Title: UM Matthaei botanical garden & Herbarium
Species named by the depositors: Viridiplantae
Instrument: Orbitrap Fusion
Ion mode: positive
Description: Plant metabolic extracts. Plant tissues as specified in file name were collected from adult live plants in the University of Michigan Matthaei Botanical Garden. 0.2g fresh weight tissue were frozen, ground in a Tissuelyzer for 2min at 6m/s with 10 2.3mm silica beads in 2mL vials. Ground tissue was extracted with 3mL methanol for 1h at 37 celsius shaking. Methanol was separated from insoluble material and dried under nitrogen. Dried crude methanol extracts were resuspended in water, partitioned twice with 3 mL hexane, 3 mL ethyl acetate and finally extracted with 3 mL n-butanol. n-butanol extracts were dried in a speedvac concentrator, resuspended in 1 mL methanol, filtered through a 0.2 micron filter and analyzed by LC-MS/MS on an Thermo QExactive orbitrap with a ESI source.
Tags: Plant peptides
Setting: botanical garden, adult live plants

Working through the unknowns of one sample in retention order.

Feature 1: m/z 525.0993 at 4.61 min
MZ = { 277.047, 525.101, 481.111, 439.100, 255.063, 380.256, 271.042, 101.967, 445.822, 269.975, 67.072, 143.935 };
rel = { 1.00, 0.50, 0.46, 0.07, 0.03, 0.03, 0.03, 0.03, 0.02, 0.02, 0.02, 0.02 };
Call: [M+Na]+ of C24H22O12; probably Malonyldaidzin, O=C(O)CC(=O)OCC1OC(Oc2ccc3c(=O)c(-c4ccc(O)cc4)coc3c2)C(O)C(O)C1O or a near isomer. Estimated probability 0.83.
Structure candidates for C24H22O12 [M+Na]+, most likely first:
  Malonyldaidzin, O=C(O)CC(=O)OCC1OC(Oc2ccc3c(=O)c(-c4ccc(O)cc4)coc3c2)C(O)C(O)C1O 0.27
  O=C(O)CC(=O)OCC1OC(Oc2cc(O)c3c(=O)cc(-c4ccccc4)oc3c2)C(O)C(O)C1O 0.14
  O=C(O)CC(=O)OCC1OC(Oc2cc(O)c3c(=O)c(-c4ccccc4)coc3c2)C(O)C(O)C1O 0.05
  O=C(O)CC(=O)OCC1OC(Oc2cccc3c(=O)c(-c4ccc(O)cc4)coc23)C(O)C(O)C1O 0.04
  not listed 0.50
Peak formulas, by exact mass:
  525.101 = C24H22NaO12+ precursor
  481.111 = C23H22NaO10+
  439.100 = C21H20NaO9+
  277.047 = C15H10NaO4+

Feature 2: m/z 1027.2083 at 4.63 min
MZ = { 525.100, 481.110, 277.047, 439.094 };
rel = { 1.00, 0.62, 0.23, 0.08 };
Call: Best ion formula, uncertain: C48H44NaO24+. Much of the strong signal is not assigned to this ion.

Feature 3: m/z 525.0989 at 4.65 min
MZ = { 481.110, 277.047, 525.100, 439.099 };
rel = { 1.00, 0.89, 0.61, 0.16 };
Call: [M+Na]+ of C24H22O12; probably Malonyldaidzin, O=C(O)CC(=O)OCC1OC(Oc2ccc3c(=O)c(-c4ccc(O)cc4)coc3c2)C(O)C(O)C1O or a near isomer. Estimated probability 0.83.
Structure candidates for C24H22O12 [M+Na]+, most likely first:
  Malonyldaidzin, O=C(O)CC(=O)OCC1OC(Oc2ccc3c(=O)c(-c4ccc(O)cc4)coc3c2)C(O)C(O)C1O 0.27
  O=C(O)CC(=O)OCC1OC(Oc2cc(O)c3c(=O)cc(-c4ccccc4)oc3c2)C(O)C(O)C1O 0.14
  O=C(O)CC(=O)OCC1OC(Oc2cc(O)c3c(=O)c(-c4ccccc4)coc3c2)C(O)C(O)C1O 0.05
  O=C(O)CC(=O)OCC1OC(Oc2cccc3c(=O)c(-c4ccc(O)cc4)coc23)C(O)C(O)C1O 0.04
  not listed 0.50
Peak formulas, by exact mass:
  525.100 = C24H22NaO12+ precursor
  481.110 = C23H22NaO10+
  439.099 = C21H20NaO9+
  277.047 = C15H10NaO4+

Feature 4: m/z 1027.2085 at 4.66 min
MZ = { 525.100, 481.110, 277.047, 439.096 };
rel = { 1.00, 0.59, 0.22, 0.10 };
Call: Best ion formula, uncertain: C48H44NaO24+. Much of the strong signal is not assigned to this ion.

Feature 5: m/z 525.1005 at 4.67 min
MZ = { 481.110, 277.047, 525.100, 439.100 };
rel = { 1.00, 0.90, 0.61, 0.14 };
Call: [M+Na]+ of C24H22O12; probably Malonyldaidzin, O=C(O)CC(=O)OCC1OC(Oc2ccc3c(=O)c(-c4ccc(O)cc4)coc3c2)C(O)C(O)C1O or a near isomer. Estimated probability 0.83.
Structure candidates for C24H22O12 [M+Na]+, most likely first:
  Malonyldaidzin, O=C(O)CC(=O)OCC1OC(Oc2ccc3c(=O)c(-c4ccc(O)cc4)coc3c2)C(O)C(O)C1O 0.27
  O=C(O)CC(=O)OCC1OC(Oc2cc(O)c3c(=O)cc(-c4ccccc4)oc3c2)C(O)C(O)C1O 0.14
  O=C(O)CC(=O)OCC1OC(Oc2cc(O)c3c(=O)c(-c4ccccc4)coc3c2)C(O)C(O)C1O 0.05
  O=C(O)CC(=O)OCC1OC(Oc2cccc3c(=O)c(-c4ccc(O)cc4)coc23)C(O)C(O)C1O 0.04
  not listed 0.50
Peak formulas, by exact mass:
  525.100 = C24H22NaO12+ precursor
  481.110 = C23H22NaO10+
  439.100 = C21H20NaO9+
  277.047 = C15H10NaO4+

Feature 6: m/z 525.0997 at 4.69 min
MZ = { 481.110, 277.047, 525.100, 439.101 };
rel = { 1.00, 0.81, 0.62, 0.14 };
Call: [M+Na]+ of C24H22O12; probably Malonyldaidzin, O=C(O)CC(=O)OCC1OC(Oc2ccc3c(=O)c(-c4ccc(O)cc4)coc3c2)C(O)C(O)C1O or a near isomer. Estimated probability 0.83.
Structure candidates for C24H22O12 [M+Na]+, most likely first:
  Malonyldaidzin, O=C(O)CC(=O)OCC1OC(Oc2ccc3c(=O)c(-c4ccc(O)cc4)coc3c2)C(O)C(O)C1O 0.27
  O=C(O)CC(=O)OCC1OC(Oc2cc(O)c3c(=O)cc(-c4ccccc4)oc3c2)C(O)C(O)C1O 0.14
  O=C(O)CC(=O)OCC1OC(Oc2cc(O)c3c(=O)c(-c4ccccc4)coc3c2)C(O)C(O)C1O 0.05
  O=C(O)CC(=O)OCC1OC(Oc2cccc3c(=O)c(-c4ccc(O)cc4)coc23)C(O)C(O)C1O 0.04
  not listed 0.50
Peak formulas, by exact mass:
  525.100 = C24H22NaO12+ precursor
  481.110 = C23H22NaO10+
  439.101 = C21H20NaO9+
  277.047 = C15H10NaO4+

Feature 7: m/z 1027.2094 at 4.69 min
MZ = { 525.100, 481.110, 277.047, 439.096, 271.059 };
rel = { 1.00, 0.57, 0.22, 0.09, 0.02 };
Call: Best ion formula, uncertain: C48H44NaO24+. Much of the strong signal is not assigned to this ion.

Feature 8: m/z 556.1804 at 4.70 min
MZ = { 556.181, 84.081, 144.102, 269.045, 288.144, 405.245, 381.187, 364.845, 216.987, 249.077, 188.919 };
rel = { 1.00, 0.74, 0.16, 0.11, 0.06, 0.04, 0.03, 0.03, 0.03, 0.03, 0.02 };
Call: Fragments with one fitting formula: 144.102 C7H14NO2+, 84.081 C5H10N+. Possible markers: 84.081 (lysine or pipecolate immonium).

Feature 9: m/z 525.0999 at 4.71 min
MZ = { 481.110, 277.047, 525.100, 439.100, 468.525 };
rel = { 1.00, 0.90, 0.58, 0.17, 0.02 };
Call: [M+Na]+ of C24H22O12; probably Malonyldaidzin, O=C(O)CC(=O)OCC1OC(Oc2ccc3c(=O)c(-c4ccc(O)cc4)coc3c2)C(O)C(O)C1O or a near isomer. Estimated probability 0.83.
Structure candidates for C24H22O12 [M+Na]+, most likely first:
  Malonyldaidzin, O=C(O)CC(=O)OCC1OC(Oc2ccc3c(=O)c(-c4ccc(O)cc4)coc3c2)C(O)C(O)C1O 0.27
  O=C(O)CC(=O)OCC1OC(Oc2cc(O)c3c(=O)cc(-c4ccccc4)oc3c2)C(O)C(O)C1O 0.14
  O=C(O)CC(=O)OCC1OC(Oc2cc(O)c3c(=O)c(-c4ccccc4)coc3c2)C(O)C(O)C1O 0.05
  O=C(O)CC(=O)OCC1OC(Oc2cccc3c(=O)c(-c4ccc(O)cc4)coc23)C(O)C(O)C1O 0.04
  not listed 0.50
Peak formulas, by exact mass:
  525.100 = C24H22NaO12+ precursor
  481.110 = C23H22NaO10+
  439.100 = C21H20NaO9+
  277.047 = C15H10NaO4+

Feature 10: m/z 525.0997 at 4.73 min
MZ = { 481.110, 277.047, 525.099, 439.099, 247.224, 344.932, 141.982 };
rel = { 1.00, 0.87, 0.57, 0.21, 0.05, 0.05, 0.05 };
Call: [M+Na]+ of C24H22O12; probably Malonyldaidzin, O=C(O)CC(=O)OCC1OC(Oc2ccc3c(=O)c(-c4ccc(O)cc4)coc3c2)C(O)C(O)C1O or a near isomer. Estimated probability 0.83.
Structure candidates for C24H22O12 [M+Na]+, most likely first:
  Malonyldaidzin, O=C(O)CC(=O)OCC1OC(Oc2ccc3c(=O)c(-c4ccc(O)cc4)coc3c2)C(O)C(O)C1O 0.27
  O=C(O)CC(=O)OCC1OC(Oc2cc(O)c3c(=O)cc(-c4ccccc4)oc3c2)C(O)C(O)C1O 0.14
  O=C(O)CC(=O)OCC1OC(Oc2cc(O)c3c(=O)c(-c4ccccc4)coc3c2)C(O)C(O)C1O 0.05
  O=C(O)CC(=O)OCC1OC(Oc2cccc3c(=O)c(-c4ccc(O)cc4)coc23)C(O)C(O)C1O 0.04
  not listed 0.50
Peak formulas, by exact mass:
  525.099 = C24H22NaO12+ precursor
  481.110 = C23H22NaO10+
  439.099 = C21H20NaO9+
  277.047 = C15H10NaO4+

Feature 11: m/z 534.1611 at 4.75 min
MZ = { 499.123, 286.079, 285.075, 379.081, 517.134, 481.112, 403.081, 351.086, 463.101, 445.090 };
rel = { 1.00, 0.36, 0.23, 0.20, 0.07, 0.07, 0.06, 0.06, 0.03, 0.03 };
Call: Best ion formula, uncertain: C25H28NO12+. Estimated probability 0.69.
Peak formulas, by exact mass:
  517.134 = C25H25O12+
  499.123 = C25H23O11+
  481.112 = C25H21O10+
  403.081 = C23H15O7+
  351.086 = C20H15O6+
  285.075 = C16H13O5+

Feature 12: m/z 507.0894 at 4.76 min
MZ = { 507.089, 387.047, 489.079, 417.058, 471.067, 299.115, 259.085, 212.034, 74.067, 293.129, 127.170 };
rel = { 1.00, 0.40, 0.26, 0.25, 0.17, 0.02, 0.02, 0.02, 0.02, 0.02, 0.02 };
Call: Ion C24H20NaO11+, likely [M+Na]+ of C24H20O11; structure open. Estimated probability 0.73.
Peak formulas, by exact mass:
  507.089 = C24H20NaO11+ precursor
  489.079 = C24H18NaO10+
  417.058 = C21H14NaO8+
  387.047 = C20H12NaO7+

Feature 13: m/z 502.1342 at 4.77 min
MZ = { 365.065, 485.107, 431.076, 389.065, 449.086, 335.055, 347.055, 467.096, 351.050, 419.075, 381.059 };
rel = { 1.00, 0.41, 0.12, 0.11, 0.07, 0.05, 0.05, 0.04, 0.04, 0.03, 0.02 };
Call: Best ion formula, uncertain: C24H24NO11+. Estimated probability 0.51.
Peak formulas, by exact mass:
  485.107 = C24H21O11+
  467.096 = C24H19O10+
  449.086 = C24H17O9+
  431.076 = C24H15O8+
  389.065 = C22H13O7+
  365.065 = C20H13O7+
  351.050 = C19H11O7+
  335.055 = C19H11O6+

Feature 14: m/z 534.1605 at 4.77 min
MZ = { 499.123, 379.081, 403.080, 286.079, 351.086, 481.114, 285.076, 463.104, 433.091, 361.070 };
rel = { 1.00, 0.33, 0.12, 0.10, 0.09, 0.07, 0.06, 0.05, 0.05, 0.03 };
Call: Best ion formula, uncertain: C25H28NO12+. Estimated probability 0.69.
Peak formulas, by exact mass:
  499.123 = C25H23O11+
  481.114 = C25H21O10+
  463.104 = C25H19O9+
  433.091 = C24H17O8+
  403.080 = C23H15O7+
  351.086 = C20H15O6+
  285.076 = C16H13O5+

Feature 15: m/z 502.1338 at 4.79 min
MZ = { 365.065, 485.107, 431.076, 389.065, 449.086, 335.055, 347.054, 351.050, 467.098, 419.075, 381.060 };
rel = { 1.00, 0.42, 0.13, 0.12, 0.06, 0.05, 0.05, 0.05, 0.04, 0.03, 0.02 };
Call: Best ion formula, uncertain: C24H24NO11+. Estimated probability 0.51.
Peak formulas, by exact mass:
  485.107 = C24H21O11+
  467.098 = C24H19O10+
  449.086 = C24H17O9+
  431.076 = C24H15O8+
  389.065 = C22H13O7+
  365.065 = C20H13O7+
  351.050 = C19H11O7+
  335.055 = C19H11O6+

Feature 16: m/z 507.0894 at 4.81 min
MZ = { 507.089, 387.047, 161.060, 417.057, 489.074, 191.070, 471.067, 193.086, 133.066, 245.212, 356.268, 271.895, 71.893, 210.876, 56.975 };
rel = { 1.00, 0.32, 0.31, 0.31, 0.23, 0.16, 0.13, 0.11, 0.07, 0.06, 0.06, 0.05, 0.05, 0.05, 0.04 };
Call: Best ion formula, uncertain: C24H20NaO11+. A better scan would help confirm this. Estimated probability 0.72.
Peak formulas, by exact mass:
  507.089 = C24H20NaO11+ precursor
  417.057 = C21H14NaO8+
  387.047 = C20H12NaO7+
  193.086 = C11H13O3+
  191.070 = C11H11O3+
  161.060 = C10H9O2+
  133.066 = C9H9O+
